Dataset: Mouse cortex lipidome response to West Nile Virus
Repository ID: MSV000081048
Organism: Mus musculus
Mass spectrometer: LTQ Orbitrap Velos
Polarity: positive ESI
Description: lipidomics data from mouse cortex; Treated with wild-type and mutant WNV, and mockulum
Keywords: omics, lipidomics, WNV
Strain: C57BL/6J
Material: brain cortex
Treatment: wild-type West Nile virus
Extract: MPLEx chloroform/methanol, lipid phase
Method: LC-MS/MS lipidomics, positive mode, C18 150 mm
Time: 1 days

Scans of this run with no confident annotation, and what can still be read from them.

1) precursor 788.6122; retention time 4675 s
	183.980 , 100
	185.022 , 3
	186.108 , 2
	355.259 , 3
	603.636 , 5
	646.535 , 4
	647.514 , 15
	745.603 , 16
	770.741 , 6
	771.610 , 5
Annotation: Best ion formula, uncertain: C44H87NO8P+.

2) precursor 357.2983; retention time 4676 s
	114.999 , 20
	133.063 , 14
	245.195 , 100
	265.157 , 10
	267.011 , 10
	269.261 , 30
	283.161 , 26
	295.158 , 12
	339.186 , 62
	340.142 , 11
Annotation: Ion formula C21H41O4+; adduct and structure open. This scan alone may not settle the call. Some main peaks are unassigned, so the spectrum may be mixed.

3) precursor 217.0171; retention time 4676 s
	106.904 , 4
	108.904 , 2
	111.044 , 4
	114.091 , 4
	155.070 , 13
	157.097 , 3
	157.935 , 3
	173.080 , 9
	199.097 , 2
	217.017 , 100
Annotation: Fragments with one fitting formula: 111.044 C6H7O2+. No confident formula. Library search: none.

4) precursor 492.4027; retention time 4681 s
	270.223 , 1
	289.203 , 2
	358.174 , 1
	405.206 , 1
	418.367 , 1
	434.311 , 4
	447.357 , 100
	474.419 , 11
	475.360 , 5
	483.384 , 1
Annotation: Best ion formula, uncertain: C30H54NO4+. This scan alone may not settle the call. Some main peaks are unassigned, so the spectrum may be mixed.

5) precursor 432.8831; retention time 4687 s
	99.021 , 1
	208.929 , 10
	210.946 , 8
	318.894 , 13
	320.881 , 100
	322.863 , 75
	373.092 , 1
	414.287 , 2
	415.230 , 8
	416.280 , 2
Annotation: Reads as inorganic or metal-containing ion. This scan alone may not settle the call.

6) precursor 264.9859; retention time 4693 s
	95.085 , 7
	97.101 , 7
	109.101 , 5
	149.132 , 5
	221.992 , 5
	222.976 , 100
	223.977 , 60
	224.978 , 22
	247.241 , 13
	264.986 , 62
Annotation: Losses from the precursor: C2H2O to 222.976. No confident formula. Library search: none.

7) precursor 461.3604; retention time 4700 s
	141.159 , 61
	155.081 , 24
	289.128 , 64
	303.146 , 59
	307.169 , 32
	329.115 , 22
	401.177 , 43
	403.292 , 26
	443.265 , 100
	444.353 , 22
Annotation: Best ion formula, uncertain: C29H49O4+. This scan alone may not settle the call. Some main peaks are unassigned, so the spectrum may be mixed.

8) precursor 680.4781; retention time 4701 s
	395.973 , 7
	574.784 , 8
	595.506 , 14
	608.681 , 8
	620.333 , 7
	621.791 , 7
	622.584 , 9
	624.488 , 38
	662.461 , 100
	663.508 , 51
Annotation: Best ion formula, uncertain: C42H67NO4P+. This ion alone may not settle the call.
